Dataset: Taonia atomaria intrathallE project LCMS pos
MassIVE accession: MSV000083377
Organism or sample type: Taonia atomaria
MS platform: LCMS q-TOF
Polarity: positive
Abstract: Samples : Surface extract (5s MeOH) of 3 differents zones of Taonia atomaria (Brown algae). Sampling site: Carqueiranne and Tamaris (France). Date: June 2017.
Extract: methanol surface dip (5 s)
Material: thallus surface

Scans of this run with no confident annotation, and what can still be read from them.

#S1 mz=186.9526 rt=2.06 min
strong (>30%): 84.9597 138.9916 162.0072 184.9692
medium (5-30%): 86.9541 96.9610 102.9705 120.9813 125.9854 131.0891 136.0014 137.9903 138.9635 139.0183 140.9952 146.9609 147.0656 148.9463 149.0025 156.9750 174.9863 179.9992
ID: Reads as calcium adduct ion (CaC8H3OS+). A better scan would help confirm this. (p = 0.66)

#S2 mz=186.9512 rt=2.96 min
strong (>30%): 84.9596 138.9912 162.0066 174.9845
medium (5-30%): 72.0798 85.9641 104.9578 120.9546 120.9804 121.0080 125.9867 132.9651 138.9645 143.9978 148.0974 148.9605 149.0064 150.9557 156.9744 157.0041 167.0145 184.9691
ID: Reads as calcium adduct ion (CaC8H3OS+). A better scan would help confirm this. (p = 0.67)

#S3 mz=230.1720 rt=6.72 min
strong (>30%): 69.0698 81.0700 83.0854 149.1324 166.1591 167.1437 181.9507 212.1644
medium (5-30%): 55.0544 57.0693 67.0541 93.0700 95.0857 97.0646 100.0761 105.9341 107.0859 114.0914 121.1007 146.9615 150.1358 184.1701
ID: Tentative composition C12H24NO3+. (p = 0.86).
Peak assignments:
  m/z 212.1644 C12H22NO2+ (H2O lost)
  m/z 184.1701 C11H22NO+ (CH2O2 lost)
  m/z 167.1437 C11H19O+ (CH5NO2 lost)
  m/z 166.1591 C11H20N+ (CH2O2 + H2O lost)
  m/z 149.1324 C11H17+ (CH7NO3 lost)
  m/z 121.1007 C9H13+
  m/z 114.0914 C6H12NO+
  m/z 107.0859 C8H11+
  m/z 100.0761 C5H10NO+
  m/z 97.0646 C6H9O+
  m/z 95.0857 C7H11+
  m/z 93.0700 C7H9+
  m/z 83.0854 C6H11+
  m/z 81.0700 C6H9+
  m/z 69.0698 C5H9+
  m/z 67.0541 C5H7+
  m/z 57.0693 C4H9+
  m/z 55.0544 C4H7+

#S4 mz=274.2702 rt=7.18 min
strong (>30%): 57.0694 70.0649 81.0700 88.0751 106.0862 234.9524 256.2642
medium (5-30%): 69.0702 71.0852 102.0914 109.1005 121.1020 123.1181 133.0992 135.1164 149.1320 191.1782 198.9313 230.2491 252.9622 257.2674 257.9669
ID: Tentatively Lauryldiethanolamine, CCCCCCCCCCCCN(CCO)CCO or a related isomer (C16H35NO2, [M+H]+). A better scan would help confirm this. (p = 0.54).
Peak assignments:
  m/z 256.2642 C16H34NO+ (H2O lost)
  m/z 149.1320 C11H17+
  m/z 135.1164 C10H15+
  m/z 121.1020 C9H13+
  m/z 109.1005 C8H13+
  m/z 106.0862 C4H12NO2+
  m/z 102.0914 C5H12NO+
  m/z 88.0751 C4H10NO+
  m/z 81.0700 C6H9+
  m/z 71.0852 C5H11+
  m/z 70.0649 C4H8N+
  m/z 69.0702 C5H9+
  m/z 57.0694 C4H9+
Ranked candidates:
  0.54 Lauryldiethanolamine, CCCCCCCCCCCCN(CCO)CCO as [M+H]+
  0.05 Palmitic acid, CCCCCCCCCCCCCCCC(=O)O as [M+NH4]+
  0.41 not listed

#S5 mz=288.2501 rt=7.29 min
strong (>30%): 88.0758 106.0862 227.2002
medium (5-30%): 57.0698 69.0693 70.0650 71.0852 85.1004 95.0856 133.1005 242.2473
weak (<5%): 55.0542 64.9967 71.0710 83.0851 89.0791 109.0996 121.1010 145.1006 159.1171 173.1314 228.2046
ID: Tentatively Lauryl diethanolamide, CCCCCCCCCCCC(=O)N(CCO)CCO or a related isomer (C16H33NO3, [M+H]+). (p = 0.62).
Peak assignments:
  m/z 242.2473 C15H32NO+ (CH2O2 lost)
  m/z 227.2002 C14H27O2+ (C2H7NO lost)
  m/z 133.1005 C10H13+
  m/z 121.1010 C9H13+
  m/z 106.0862 C4H12NO2+
  m/z 95.0856 C7H11+
  m/z 88.0758 C4H10NO+
  m/z 85.1004 C6H13+
  m/z 71.0852 C5H11+
  m/z 70.0650 C4H8N+
  m/z 69.0693 C5H9+
  m/z 57.0698 C4H9+
Ranked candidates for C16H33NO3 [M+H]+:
  0.23 Lauryl diethanolamide, CCCCCCCCCCCC(=O)N(CCO)CCO
  0.77 not listed

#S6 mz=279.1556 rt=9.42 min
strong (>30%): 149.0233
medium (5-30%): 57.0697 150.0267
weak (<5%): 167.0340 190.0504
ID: Tentatively Dibutyl phthalate, CCCCOC(=O)c1ccccc1C(=O)OCCCC or a related isomer (C16H22O4, [M+H]+). (p = 0.55).
Peak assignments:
  m/z 149.0233 C8H5O3+
  m/z 57.0697 C4H9+
Ranked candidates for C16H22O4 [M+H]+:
  0.55 Dibutyl phthalate, CCCCOC(=O)c1ccccc1C(=O)OCCCC
  0.11 Diisobutyl phthalate, CC(C)COC(=O)c1ccccc1C(=O)OCC(C)C
  0.34 not listed

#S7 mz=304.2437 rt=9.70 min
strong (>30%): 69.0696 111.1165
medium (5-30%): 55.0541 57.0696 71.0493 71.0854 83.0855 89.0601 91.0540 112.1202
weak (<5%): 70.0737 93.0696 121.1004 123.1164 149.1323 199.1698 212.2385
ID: [M+NH4]+ of C16H30O4, probably 2,2,4-Trimethyl-1,3-pentadienol diisobutyrate, CC(C)C(=O)OCC(C)(C)C(OC(=O)C(C)C)C(C)C. (p = 0.82).
Peak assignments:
  m/z 111.1165 C8H15+
  m/z 91.0540 C7H7+
  m/z 83.0855 C6H11+
  m/z 71.0854 C5H11+
  m/z 71.0493 C4H7O+ (piece *C(=O)C(C)C)
  m/z 69.0696 C5H9+
  m/z 57.0696 C4H9+
  m/z 55.0541 C4H7+
Ranked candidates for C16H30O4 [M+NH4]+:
  0.82 2,2,4-Trimethyl-1,3-pentadienol diisobutyrate, CC(C)C(=O)OCC(C)(C)C(OC(=O)C(C)C)C(C)C
  0.18 not listed

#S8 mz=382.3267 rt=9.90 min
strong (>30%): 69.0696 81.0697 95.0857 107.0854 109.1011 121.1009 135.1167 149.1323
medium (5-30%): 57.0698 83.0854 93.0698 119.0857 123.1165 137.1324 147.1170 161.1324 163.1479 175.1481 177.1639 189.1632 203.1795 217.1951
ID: C23H44NO3+; most likely C23H40O3 as [M+NH4]+. No structure assigned. (p = 0.86).
Peak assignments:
  m/z 203.1795 C15H23+
  m/z 189.1632 C14H21+
  m/z 177.1639 C13H21+
  m/z 175.1481 C13H19+
  m/z 163.1479 C12H19+
  m/z 161.1324 C12H17+
  m/z 149.1323 C11H17+
  m/z 147.1170 C11H15+
  m/z 137.1324 C10H17+
  m/z 135.1167 C10H15+
  m/z 123.1165 C9H15+
  m/z 121.1009 C9H13+
  m/z 119.0857 C9H11+
  m/z 109.1011 C8H13+
  m/z 107.0854 C8H11+
  m/z 95.0857 C7H11+
  m/z 93.0698 C7H9+
  m/z 83.0854 C6H11+
  m/z 81.0697 C6H9+
  m/z 69.0696 C5H9+
  m/z 57.0698 C4H9+

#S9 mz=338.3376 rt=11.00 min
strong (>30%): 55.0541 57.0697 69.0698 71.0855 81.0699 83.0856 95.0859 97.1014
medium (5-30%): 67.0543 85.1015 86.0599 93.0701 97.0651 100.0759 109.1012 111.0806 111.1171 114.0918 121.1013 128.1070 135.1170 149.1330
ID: A weak lead: FA 22:1 amide, C22H43NO, [M+H]+. (p = 0.51).
Peak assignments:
  m/z 149.1330 C11H17+
  m/z 135.1170 C10H15+
  m/z 128.1070 C7H14NO+
  m/z 121.1013 C9H13+
  m/z 114.0918 C6H12NO+
  m/z 111.1171 C8H15+
  m/z 111.0806 C7H11O+
  m/z 109.1012 C8H13+
  m/z 100.0759 C5H10NO+
  m/z 97.1014 C7H13+
  m/z 97.0651 C6H9O+
  m/z 95.0859 C7H11+
  m/z 93.0701 C7H9+
  m/z 86.0599 C4H8NO+
  m/z 85.1015 C6H13+
  m/z 83.0856 C6H11+
  m/z 81.0699 C6H9+
  m/z 71.0855 C5H11+
  m/z 69.0698 C5H9+
  m/z 67.0543 C5H7+
  m/z 57.0697 C4H9+
  m/z 55.0541 C4H7+

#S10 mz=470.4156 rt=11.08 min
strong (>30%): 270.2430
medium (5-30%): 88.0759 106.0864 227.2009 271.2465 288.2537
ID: Tentatively 2-[dodecanoyl(2-hydroxyethyl)amino]ethyl dodecanoate, CCCCCCCCCCCC(=O)OCCN(CCO)C(=O)CCCCCCCCCCC or a related isomer (C28H55NO4, [M+H]+). (p = 0.70).
Peak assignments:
  m/z 288.2537 C16H34NO3+
  m/z 270.2430 C16H32NO2+
  m/z 227.2009 C14H27O2+
  m/z 106.0864 C4H12NO2+
  m/z 88.0759 C4H10NO+
Ranked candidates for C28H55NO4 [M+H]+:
  0.70 2-[dodecanoyl(2-hydroxyethyl)amino]ethyl dodecanoate, CCCCCCCCCCCC(=O)OCCN(CCO)C(=O)CCCCCCCCCCC
  0.30 not listed

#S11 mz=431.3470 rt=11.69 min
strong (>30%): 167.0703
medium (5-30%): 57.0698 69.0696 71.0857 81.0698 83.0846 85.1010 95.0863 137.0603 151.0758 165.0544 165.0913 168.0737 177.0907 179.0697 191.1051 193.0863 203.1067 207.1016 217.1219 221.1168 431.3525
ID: C28H47O3+; most likely C28H46O3 as [M+H]+. No structure assigned. Class: Prenol lipids. (p = 0.75).
Peak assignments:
  m/z 431.3525 precursor
  m/z 221.1168 C13H17O3+
  m/z 217.1219 C14H17O2+
  m/z 207.1016 C12H15O3+
  m/z 203.1067 C13H15O2+
  m/z 193.0863 C11H13O3+
  m/z 179.0697 C10H11O3+
  m/z 177.0907 C11H13O2+
  m/z 167.0703 C9H11O3+
  m/z 165.0913 C10H13O2+
  m/z 165.0544 C9H9O3+
  m/z 151.0758 C9H11O2+
  m/z 137.0603 C8H9O2+
  m/z 95.0863 C7H11+
  m/z 85.1010 C6H13+
  m/z 83.0846 C6H11+
  m/z 81.0698 C6H9+
  m/z 71.0857 C5H11+
  m/z 69.0696 C5H9+
  m/z 57.0698 C4H9+
Ranked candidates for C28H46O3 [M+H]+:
  0.25 CC(=CCC1=C(O)C(C)=C(C)C(=O)C1=O)CCCC(C)CCCC(C)CCCC(C)C
  0.19 CC1=C(C)C2=C(CCC(C)(CCCC(C)CCCC(C)CCCC(C)C)O2)C(=O)C1=O
  0.03 2-hexadecyl-2,7,8-trimethyl-3,4-dihydrochromene-5,6-dione, CCCCCCCCCCCCCCCCC1(C)CCC2=C(O1)C(C)=C(C)C(=O)C2=O
  0.53 not listed

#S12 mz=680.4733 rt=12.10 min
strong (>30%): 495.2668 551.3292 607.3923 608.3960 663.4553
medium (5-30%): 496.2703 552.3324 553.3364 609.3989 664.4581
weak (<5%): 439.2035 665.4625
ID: [M+NH4]+ of C42H63O4P, probably Tris(2,4-di-tert-butylphenyl)phosphate, CC(C)(C)c1ccc(OP(=O)(Oc2ccc(C(C)(C)C)cc2C(C)(C)C)Oc2ccc(C(C)(C)C)cc2C(C)(C)C)c(C(C)(C)C)c1. Class: Organic phosphoric acids and derivatives. (p = 0.80).
Peak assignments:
  m/z 663.4553 C42H64O4P+ (NH3 lost)
  m/z 607.3923 C38H56O4P+ (C4H11N lost)
  m/z 551.3292 C34H48O4P+
  m/z 495.2668 C30H40O4P+
Ranked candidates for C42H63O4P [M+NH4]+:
  0.80 Tris(2,4-di-tert-butylphenyl)phosphate, CC(C)(C)c1ccc(OP(=O)(Oc2ccc(C(C)(C)C)cc2C(C)(C)C)Oc2ccc(C(C)(C)C)cc2C(C)(C)C)c(C(C)(C)C)c1
  0.20 not listed

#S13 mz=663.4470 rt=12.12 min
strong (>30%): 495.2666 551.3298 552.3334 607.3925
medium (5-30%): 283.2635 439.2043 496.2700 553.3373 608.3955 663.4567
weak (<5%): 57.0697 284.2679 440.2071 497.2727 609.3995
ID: [M+H]+ of C42H63O4P, probably Tris(2,4-di-tert-butylphenyl)phosphate, CC(C)(C)c1ccc(OP(=O)(Oc2ccc(C(C)(C)C)cc2C(C)(C)C)Oc2ccc(C(C)(C)C)cc2C(C)(C)C)c(C(C)(C)C)c1. Class: Organic phosphoric acids and derivatives. (p = 0.83).
Peak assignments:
  m/z 663.4567 precursor
  m/z 607.3925 C38H56O4P+ (C4H8 lost)
  m/z 551.3298 C34H48O4P+
  m/z 495.2666 C30H40O4P+
  m/z 439.2043 C26H32O4P+
Ranked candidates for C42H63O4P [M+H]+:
  0.83 Tris(2,4-di-tert-butylphenyl)phosphate, CC(C)(C)c1ccc(OP(=O)(Oc2ccc(C(C)(C)C)cc2C(C)(C)C)Oc2ccc(C(C)(C)C)cc2C(C)(C)C)c(C(C)(C)C)c1
  0.17 not listed

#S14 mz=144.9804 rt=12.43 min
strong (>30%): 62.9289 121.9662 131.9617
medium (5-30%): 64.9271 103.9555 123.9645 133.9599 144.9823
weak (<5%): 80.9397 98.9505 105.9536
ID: Likely inorganic or metal-containing ion. (p = 0.80)

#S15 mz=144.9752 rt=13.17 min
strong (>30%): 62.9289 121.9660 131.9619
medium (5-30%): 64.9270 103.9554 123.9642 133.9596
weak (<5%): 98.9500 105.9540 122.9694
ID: Likely inorganic or metal-containing ion. (p = 0.80)

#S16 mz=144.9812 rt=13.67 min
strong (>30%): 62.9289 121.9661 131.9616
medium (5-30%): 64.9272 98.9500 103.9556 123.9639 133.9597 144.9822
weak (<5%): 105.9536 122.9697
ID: Likely inorganic or metal-containing ion. (p = 0.80)
